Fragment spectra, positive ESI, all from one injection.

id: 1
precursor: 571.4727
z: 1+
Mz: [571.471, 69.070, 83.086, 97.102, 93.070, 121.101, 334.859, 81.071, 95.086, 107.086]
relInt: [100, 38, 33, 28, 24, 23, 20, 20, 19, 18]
ion: ["C37H63O4+ (precursor)", "C5H9+", "C6H11+", "C7H13+", "C7H9+", "C9H13+", null, "C6H9+", "C7H11+", "C8H11+"]
Tentative composition C37H63O4+. Eluted at 6.1 min.

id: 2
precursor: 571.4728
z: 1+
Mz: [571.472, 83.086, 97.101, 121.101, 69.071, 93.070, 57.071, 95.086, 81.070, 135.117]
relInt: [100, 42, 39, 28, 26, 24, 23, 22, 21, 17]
ion: ["C37H63O4+ (precursor)", "C6H11+", "C7H13+", "C9H13+", "C5H9+", "C7H9+", "C4H9+", "C7H11+", "C6H9+", "C10H15+"]
Tentative composition C37H63O4+. Eluted at 6.1 min.

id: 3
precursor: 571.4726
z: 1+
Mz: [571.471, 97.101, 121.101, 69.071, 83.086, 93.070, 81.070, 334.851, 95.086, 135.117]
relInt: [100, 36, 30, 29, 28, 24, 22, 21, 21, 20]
ion: ["C37H63O4+ (precursor)", "C7H13+", "C9H13+", "C5H9+", "C6H11+", "C7H9+", "C6H9+", null, "C7H11+", "C10H15+"]
Tentative composition C37H63O4+. Eluted at 6.1 min.

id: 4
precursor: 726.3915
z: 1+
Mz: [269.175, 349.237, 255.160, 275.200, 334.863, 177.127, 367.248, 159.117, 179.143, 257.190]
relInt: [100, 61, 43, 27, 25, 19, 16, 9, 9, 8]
Ranked ion formulas (unconfirmed): C33H60NO16+ 0.37. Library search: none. Eluted at 5.9 min.

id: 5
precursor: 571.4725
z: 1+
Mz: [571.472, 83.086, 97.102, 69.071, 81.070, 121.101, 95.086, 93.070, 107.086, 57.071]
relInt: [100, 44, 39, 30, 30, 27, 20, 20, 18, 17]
ion: ["C37H63O4+ (precursor)", "C6H11+", "C7H13+", "C5H9+", "C6H9+", "C9H13+", "C7H11+", "C7H9+", "C8H11+", "C4H9+"]
Tentative composition C37H63O4+. Eluted at 6.2 min.

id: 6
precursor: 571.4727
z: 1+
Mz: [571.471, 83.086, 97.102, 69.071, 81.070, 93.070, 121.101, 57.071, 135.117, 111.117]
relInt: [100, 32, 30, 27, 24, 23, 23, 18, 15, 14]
ion: ["C37H63O4+ (precursor)", "C6H11+", "C7H13+", "C5H9+", "C6H9+", "C7H9+", "C9H13+", "C4H9+", "C10H15+", "C8H15+"]
Tentative composition C37H63O4+. Eluted at 6.2 min.

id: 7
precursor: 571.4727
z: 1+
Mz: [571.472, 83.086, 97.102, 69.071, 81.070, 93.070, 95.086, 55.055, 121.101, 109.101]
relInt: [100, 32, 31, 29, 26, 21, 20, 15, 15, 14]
ion: ["C37H63O4+ (precursor)", "C6H11+", "C7H13+", "C5H9+", "C6H9+", "C7H9+", "C7H11+", "C4H7+", "C9H13+", "C8H13+"]
Tentative composition C37H63O4+. Eluted at 6.3 min.

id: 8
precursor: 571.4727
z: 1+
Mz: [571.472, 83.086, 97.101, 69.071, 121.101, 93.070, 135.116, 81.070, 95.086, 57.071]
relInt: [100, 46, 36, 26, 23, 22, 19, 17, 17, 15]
ion: ["C37H63O4+ (precursor)", "C6H11+", "C7H13+", "C5H9+", "C9H13+", "C7H9+", "C10H15+", "C6H9+", "C7H11+", "C4H9+"]
Tentative composition C37H63O4+. Eluted at 6.3 min.

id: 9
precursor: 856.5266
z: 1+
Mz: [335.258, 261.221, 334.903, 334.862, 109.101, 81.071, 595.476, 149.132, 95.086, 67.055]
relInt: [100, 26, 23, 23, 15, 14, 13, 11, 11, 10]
By mass alone: 149.132 C11H17+, 109.101 C8H13+. No formula scored well. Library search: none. Eluted at 6.2 min.

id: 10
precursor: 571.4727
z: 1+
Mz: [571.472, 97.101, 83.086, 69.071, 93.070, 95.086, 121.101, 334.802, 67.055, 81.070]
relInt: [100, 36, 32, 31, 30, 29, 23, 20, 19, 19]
ion: ["C37H63O4+ (precursor)", "C7H13+", "C6H11+", "C5H9+", "C7H9+", "C7H11+", "C9H13+", null, "C5H7+", "C6H9+"]
Tentative composition C37H63O4+. Eluted at 6.1 min.

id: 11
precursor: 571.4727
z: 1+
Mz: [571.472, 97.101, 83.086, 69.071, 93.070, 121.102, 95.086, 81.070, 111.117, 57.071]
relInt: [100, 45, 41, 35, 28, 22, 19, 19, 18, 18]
ion: ["C37H63O4+ (precursor)", "C7H13+", "C6H11+", "C5H9+", "C7H9+", "C9H13+", "C7H11+", "C6H9+", "C8H15+", "C4H9+"]
Tentative composition C37H63O4+. Eluted at 6.2 min.

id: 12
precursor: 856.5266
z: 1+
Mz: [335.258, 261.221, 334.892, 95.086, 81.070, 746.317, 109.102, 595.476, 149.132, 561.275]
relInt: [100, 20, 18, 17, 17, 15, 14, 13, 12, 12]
By mass alone: 95.086 C7H11+. No formula scored well. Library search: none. Eluted at 6.3 min.

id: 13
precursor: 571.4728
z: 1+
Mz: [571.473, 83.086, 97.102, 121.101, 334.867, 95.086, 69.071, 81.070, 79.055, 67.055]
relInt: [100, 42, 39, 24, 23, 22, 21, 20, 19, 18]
ion: ["C37H63O4+ (precursor)", "C6H11+", "C7H13+", "C9H13+", null, "C7H11+", "C5H9+", "C6H9+", "C6H7+", "C5H7+"]
Tentative composition C37H63O4+. Eluted at 6.0 min.

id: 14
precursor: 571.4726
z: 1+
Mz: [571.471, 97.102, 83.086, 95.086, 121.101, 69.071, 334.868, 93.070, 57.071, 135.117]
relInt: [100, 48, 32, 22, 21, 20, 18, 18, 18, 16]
ion: ["C37H63O4+ (precursor)", "C7H13+", "C6H11+", "C7H11+", "C9H13+", "C5H9+", null, "C7H9+", "C4H9+", "C10H15+"]
Tentative composition C37H63O4+. Eluted at 6.2 min.

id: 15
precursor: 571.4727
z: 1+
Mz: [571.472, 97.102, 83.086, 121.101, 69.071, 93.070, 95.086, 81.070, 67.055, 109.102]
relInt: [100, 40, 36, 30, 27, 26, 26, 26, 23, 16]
ion: ["C37H63O4+ (precursor)", "C7H13+", "C6H11+", "C9H13+", "C5H9+", "C7H9+", "C7H11+", "C6H9+", "C5H7+", "C8H13+"]
Tentative composition C37H63O4+. Eluted at 6.1 min.

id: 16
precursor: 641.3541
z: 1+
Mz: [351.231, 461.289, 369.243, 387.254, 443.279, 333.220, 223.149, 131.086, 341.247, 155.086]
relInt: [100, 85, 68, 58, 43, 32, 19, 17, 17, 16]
ion: ["C24H31O2+", "C27H41O6+", "C24H33O3+", "C24H35O4+", "C27H39O5+", null, "C17H19+", "C10H11+", "C23H33O2+", "C12H11+"]
Tentative composition C33H53O12+. This scan alone may not settle the call. Estimated probability 0.70. Eluted at 6.1 min.

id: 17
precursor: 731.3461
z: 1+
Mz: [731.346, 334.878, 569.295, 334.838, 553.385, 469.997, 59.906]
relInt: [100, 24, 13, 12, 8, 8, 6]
Tentative composition C35H55O16+. This ion alone may not settle the call. Eluted at 6.0 min.

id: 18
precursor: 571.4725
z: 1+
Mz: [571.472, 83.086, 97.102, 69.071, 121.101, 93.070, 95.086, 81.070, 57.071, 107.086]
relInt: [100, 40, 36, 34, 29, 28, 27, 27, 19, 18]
ion: ["C37H63O4+ (precursor)", "C6H11+", "C7H13+", "C5H9+", "C9H13+", "C7H9+", "C7H11+", "C6H9+", "C4H9+", "C8H11+"]
Tentative composition C37H63O4+. Eluted at 6.3 min.

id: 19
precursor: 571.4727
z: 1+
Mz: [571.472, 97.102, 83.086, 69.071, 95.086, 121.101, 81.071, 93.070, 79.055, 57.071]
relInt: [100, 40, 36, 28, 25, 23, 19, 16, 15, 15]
ion: ["C37H63O4+ (precursor)", "C7H13+", "C6H11+", "C5H9+", "C7H11+", "C9H13+", "C6H9+", "C7H9+", "C6H7+", "C4H9+"]
Tentative composition C37H63O4+. Eluted at 6.3 min.

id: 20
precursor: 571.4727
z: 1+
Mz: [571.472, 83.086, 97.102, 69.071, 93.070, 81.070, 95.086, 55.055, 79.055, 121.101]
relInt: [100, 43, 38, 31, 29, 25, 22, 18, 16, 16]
ion: ["C37H63O4+ (precursor)", "C6H11+", "C7H13+", "C5H9+", "C7H9+", "C6H9+", "C7H11+", "C4H7+", "C6H7+", "C9H13+"]
Tentative composition C37H63O4+. Eluted at 6.3 min.

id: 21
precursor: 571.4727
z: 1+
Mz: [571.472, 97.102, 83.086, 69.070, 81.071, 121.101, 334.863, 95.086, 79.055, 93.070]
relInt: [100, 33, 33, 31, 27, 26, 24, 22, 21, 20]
ion: ["C37H63O4+ (precursor)", "C7H13+", "C6H11+", "C5H9+", "C6H9+", "C9H13+", null, "C7H11+", "C6H7+", "C7H9+"]
Tentative composition C37H63O4+. Eluted at 6.1 min.

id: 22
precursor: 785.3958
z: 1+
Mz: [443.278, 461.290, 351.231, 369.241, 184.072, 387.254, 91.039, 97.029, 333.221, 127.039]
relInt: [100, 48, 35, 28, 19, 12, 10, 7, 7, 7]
ion: ["C27H39O5+", "C27H41O6+", "C24H31O2+", null, "C9H12O4+•", "C24H35O4+", "C3H7O3+", "C5H5O2+", "C24H29O+", "C6H7O3+"]
Tentative composition C39H61O16+. Class: Steroids and steroid derivatives. Estimated probability 0.82. Eluted at 6.1 min.

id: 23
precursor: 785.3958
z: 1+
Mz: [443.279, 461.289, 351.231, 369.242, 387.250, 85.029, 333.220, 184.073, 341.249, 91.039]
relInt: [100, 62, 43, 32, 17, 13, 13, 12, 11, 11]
ion: ["C27H39O5+", "C27H41O6+", "C24H31O2+", "C24H33O3+", null, "C4H5O2+", null, "C9H12O4+•", "C23H33O2+", "C3H7O3+"]
Tentative composition C39H61O16+. Estimated probability 0.82. Eluted at 6.0 min.

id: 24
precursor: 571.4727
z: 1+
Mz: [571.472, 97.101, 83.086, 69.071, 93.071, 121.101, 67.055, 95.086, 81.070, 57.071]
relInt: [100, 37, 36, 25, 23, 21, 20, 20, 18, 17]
ion: ["C37H63O4+ (precursor)", "C7H13+", "C6H11+", "C5H9+", "C7H9+", "C9H13+", "C5H7+", "C7H11+", "C6H9+", "C4H9+"]
Tentative composition C37H63O4+. Eluted at 6.2 min.

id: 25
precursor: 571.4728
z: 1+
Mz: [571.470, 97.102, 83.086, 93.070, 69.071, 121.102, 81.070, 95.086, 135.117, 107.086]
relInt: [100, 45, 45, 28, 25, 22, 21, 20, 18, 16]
ion: ["C37H63O4+ (precursor)", "C7H13+", "C6H11+", "C7H9+", "C5H9+", "C9H13+", "C6H9+", "C7H11+", "C10H15+", "C8H11+"]
Tentative composition C37H63O4+. Eluted at 6.2 min.

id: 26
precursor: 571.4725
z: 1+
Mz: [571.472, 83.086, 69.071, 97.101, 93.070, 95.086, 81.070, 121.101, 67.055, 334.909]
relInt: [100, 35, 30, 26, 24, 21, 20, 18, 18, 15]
ion: ["C37H63O4+ (precursor)", "C6H11+", "C5H9+", "C7H13+", "C7H9+", "C7H11+", "C6H9+", "C9H13+", "C5H7+", null]
Tentative composition C37H63O4+. Eluted at 6.2 min.

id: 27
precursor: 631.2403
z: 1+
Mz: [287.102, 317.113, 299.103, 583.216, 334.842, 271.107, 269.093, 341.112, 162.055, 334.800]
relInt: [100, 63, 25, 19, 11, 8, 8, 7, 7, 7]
Tentative composition C32H39O13+. This scan alone may not settle the call. Much of the strong signal is not assigned to this ion. Eluted at 5.8 min.

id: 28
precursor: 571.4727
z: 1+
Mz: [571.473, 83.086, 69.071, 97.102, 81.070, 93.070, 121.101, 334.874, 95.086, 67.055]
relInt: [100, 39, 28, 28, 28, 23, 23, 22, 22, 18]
ion: ["C37H63O4+ (precursor)", "C6H11+", "C5H9+", "C7H13+", "C6H9+", "C7H9+", "C9H13+", null, "C7H11+", "C5H7+"]
Tentative composition C37H63O4+. Eluted at 6.1 min.

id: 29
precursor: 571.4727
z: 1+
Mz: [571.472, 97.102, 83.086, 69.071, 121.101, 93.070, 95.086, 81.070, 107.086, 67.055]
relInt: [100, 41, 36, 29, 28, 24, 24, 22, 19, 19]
By mass alone: 121.101 C9H13+, 107.086 C8H11+, 97.102 C7H13+, 95.086 C7H11+, 93.070 C7H9+. No formula scored well. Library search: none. Eluted at 6.2 min.

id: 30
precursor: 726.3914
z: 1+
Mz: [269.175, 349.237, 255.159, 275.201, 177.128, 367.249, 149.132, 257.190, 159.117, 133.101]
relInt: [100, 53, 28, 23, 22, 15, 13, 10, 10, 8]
Ranked ion formulas (unconfirmed): C33H60NO16+ 0.64. The first would be C33H56O16 as [M+NH4]+. Under C33H60NO16+: peaks explained: 349.237 C21H33O4+, 275.201 C18H27O2+, 269.175 C15H25O4+, 257.190 C18H25O+, 255.159 C14H23O4+, 177.128 C12H17O+, 159.117 C12H15+, 149.132 C11H17+, 133.101 C10H13+. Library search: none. Eluted at 5.9 min.

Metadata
Sample origin: Lithospermum caroliniense
Instrument: Orbitrap Fusion
Material: leaf
Setting: botanical garden, adult live plants
Data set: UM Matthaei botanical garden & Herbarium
